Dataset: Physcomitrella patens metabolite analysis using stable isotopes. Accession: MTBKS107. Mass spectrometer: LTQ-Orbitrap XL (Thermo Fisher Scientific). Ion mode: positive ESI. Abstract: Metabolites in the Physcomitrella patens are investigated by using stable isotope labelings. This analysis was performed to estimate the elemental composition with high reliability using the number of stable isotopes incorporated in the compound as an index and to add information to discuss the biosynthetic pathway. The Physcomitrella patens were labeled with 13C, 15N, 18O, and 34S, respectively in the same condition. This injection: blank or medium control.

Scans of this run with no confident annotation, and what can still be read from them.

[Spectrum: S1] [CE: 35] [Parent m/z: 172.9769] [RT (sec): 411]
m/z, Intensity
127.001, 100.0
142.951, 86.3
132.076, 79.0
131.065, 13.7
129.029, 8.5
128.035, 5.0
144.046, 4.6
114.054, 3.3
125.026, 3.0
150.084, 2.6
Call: Reads as inorganic or metal-containing ion. A better scan would help confirm this. Estimated probability 0.78.

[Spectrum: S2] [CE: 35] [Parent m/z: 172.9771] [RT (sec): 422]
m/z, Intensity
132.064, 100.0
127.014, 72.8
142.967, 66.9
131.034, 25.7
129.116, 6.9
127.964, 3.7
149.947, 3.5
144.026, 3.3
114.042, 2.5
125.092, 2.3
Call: Reads as inorganic or metal-containing ion. A better scan would help confirm this. Estimated probability 0.78.

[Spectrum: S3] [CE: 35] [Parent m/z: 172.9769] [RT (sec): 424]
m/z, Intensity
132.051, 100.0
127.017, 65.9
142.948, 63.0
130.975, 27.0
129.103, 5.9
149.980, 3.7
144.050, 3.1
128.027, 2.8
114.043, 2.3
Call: Reads as inorganic or metal-containing ion. A better scan would help confirm this. Estimated probability 0.78.

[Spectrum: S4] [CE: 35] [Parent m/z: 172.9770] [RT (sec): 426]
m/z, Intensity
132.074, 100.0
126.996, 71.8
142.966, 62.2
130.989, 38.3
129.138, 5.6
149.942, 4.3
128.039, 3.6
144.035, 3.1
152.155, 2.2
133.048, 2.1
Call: Reads as inorganic or metal-containing ion. A better scan would help confirm this. Estimated probability 0.78.

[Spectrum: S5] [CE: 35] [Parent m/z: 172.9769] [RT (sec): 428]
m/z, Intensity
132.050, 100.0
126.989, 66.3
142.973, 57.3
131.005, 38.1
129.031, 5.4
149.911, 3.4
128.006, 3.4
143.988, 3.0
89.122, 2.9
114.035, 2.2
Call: Reads as inorganic or metal-containing ion. A better scan would help confirm this. Estimated probability 0.78.

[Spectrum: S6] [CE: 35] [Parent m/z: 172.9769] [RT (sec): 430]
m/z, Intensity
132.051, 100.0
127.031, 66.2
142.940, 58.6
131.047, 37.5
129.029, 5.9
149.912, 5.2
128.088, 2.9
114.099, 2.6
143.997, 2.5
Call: Reads as inorganic or metal-containing ion. A better scan would help confirm this. Estimated probability 0.78.

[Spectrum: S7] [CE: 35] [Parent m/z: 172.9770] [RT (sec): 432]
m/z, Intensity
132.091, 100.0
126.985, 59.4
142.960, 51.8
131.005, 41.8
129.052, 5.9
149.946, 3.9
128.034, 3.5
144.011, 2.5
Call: Reads as inorganic or metal-containing ion. A better scan would help confirm this. Estimated probability 0.78.

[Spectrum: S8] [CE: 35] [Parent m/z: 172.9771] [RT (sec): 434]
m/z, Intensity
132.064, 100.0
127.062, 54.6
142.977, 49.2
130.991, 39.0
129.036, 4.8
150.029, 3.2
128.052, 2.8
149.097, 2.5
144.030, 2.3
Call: Reads as inorganic or metal-containing ion. A better scan would help confirm this. Estimated probability 0.78.

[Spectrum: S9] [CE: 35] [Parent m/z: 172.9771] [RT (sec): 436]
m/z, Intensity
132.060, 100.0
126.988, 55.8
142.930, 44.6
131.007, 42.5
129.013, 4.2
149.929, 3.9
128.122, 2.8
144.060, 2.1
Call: Reads as inorganic or metal-containing ion. A better scan would help confirm this. Estimated probability 0.78.

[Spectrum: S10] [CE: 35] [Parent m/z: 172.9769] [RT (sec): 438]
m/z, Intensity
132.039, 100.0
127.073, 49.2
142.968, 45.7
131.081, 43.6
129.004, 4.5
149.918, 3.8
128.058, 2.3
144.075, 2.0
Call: Reads as inorganic or metal-containing ion. A better scan would help confirm this. Estimated probability 0.78.

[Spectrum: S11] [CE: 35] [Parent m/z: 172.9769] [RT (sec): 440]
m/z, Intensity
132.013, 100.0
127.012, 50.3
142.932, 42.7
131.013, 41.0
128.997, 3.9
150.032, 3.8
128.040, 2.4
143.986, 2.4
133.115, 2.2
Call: Reads as inorganic or metal-containing ion. A better scan would help confirm this. Estimated probability 0.78.

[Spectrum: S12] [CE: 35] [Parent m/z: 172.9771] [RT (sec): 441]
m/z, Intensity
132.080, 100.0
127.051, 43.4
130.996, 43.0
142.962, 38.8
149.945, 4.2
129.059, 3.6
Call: Reads as inorganic or metal-containing ion. A better scan would help confirm this. Estimated probability 0.78.

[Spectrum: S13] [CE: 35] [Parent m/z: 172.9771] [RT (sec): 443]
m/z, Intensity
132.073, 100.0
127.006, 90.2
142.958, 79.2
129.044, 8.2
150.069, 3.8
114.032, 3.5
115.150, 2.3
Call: Reads as inorganic or metal-containing ion. A better scan would help confirm this. Estimated probability 0.78.

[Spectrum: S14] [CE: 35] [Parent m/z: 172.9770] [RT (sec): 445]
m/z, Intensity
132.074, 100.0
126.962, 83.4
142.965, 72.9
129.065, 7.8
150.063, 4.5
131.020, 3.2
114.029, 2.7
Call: Reads as inorganic or metal-containing ion. A better scan would help confirm this. Estimated probability 0.78.

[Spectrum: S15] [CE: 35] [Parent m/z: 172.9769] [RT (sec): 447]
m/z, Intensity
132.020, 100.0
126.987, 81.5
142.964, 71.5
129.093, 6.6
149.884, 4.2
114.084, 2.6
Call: Reads as inorganic or metal-containing ion. A better scan would help confirm this. Estimated probability 0.78.

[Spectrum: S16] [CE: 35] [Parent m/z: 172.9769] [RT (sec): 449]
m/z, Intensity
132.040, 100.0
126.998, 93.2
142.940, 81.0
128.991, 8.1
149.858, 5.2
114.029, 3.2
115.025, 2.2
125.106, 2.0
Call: Reads as inorganic or metal-containing ion. A better scan would help confirm this. Estimated probability 0.78.

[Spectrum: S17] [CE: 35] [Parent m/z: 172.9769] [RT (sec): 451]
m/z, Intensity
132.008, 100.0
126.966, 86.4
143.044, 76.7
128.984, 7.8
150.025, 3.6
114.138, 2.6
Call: Reads as inorganic or metal-containing ion. A better scan would help confirm this. Estimated probability 0.78.

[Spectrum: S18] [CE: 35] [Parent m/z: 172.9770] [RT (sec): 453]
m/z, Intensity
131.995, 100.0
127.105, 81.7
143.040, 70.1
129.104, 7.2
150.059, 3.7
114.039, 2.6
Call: Reads as inorganic or metal-containing ion. A better scan would help confirm this. Estimated probability 0.78.

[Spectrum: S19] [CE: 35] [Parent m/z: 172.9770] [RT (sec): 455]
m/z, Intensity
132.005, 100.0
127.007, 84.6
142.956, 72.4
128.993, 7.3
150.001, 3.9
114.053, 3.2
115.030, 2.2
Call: Reads as inorganic or metal-containing ion. A better scan would help confirm this. Estimated probability 0.78.

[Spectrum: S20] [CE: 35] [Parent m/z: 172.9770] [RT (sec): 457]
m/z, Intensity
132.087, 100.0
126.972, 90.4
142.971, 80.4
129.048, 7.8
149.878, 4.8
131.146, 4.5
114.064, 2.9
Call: Reads as inorganic or metal-containing ion. A better scan would help confirm this. Estimated probability 0.78.

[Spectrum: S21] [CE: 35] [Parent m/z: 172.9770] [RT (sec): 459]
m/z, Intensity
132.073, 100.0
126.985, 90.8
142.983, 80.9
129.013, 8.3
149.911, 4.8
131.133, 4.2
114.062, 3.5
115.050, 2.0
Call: Reads as inorganic or metal-containing ion. A better scan would help confirm this. Estimated probability 0.78.

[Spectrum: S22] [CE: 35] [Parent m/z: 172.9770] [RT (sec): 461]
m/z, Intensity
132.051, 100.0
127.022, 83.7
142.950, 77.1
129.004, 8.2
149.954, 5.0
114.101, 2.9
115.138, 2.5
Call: Reads as inorganic or metal-containing ion. A better scan would help confirm this. Estimated probability 0.78.

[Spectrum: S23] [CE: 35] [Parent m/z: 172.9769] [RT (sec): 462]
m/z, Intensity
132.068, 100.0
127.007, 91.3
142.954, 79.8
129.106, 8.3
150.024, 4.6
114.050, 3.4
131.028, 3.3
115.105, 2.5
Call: Reads as inorganic or metal-containing ion. A better scan would help confirm this. Estimated probability 0.78.

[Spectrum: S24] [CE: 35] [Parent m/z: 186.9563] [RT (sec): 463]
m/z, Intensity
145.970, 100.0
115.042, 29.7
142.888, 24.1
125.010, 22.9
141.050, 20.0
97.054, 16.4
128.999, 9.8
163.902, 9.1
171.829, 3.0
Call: Reads as inorganic or metal-containing ion. A better scan would help confirm this. Estimated probability 0.78.

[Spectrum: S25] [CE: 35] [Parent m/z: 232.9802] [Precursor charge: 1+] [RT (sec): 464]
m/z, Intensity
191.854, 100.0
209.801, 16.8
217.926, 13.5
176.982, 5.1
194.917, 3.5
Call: Reads as inorganic or metal-containing ion. A better scan would help confirm this. Estimated probability 0.78.

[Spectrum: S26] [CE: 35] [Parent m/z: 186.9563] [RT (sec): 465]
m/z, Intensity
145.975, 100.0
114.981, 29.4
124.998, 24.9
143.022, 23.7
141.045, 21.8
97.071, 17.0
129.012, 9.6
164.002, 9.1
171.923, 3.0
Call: Reads as inorganic or metal-containing ion. A better scan would help confirm this. Estimated probability 0.78.

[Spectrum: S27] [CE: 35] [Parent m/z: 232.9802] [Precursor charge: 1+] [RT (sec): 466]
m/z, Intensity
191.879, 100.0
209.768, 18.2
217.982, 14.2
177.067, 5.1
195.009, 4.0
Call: Reads as inorganic or metal-containing ion. Estimated probability 0.80.

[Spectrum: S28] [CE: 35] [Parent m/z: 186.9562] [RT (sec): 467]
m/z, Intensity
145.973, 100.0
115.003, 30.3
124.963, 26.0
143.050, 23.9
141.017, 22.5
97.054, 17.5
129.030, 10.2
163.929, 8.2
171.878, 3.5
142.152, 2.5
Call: Reads as inorganic or metal-containing ion. A better scan would help confirm this. Estimated probability 0.78.

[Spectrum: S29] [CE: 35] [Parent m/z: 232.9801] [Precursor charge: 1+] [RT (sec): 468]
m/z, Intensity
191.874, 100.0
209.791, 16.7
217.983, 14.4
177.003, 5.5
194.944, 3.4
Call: Reads as inorganic or metal-containing ion. Estimated probability 0.65.

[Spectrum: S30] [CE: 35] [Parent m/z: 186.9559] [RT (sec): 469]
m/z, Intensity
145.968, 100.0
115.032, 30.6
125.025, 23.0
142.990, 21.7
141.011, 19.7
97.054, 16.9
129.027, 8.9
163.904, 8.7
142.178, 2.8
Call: Reads as inorganic or metal-containing ion. A better scan would help confirm this. Estimated probability 0.78.

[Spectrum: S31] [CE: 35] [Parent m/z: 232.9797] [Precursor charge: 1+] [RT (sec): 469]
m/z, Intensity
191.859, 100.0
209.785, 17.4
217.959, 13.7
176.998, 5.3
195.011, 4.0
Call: Reads as inorganic or metal-containing ion. Estimated probability 0.80.

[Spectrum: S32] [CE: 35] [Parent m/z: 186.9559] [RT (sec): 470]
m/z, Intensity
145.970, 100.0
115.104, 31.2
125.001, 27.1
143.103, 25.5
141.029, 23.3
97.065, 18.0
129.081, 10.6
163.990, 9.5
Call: Reads as inorganic or metal-containing ion. A better scan would help confirm this. Estimated probability 0.78.

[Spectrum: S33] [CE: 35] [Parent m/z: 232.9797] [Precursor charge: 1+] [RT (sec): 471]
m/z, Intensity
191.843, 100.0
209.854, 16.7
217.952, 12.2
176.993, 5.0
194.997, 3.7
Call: Reads as inorganic or metal-containing ion. A better scan would help confirm this. Estimated probability 0.78.

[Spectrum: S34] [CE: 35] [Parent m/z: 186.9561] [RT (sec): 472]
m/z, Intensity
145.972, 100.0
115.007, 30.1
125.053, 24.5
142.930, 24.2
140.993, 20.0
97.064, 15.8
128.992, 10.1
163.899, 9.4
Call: Reads as inorganic or metal-containing ion. A better scan would help confirm this. Estimated probability 0.78.
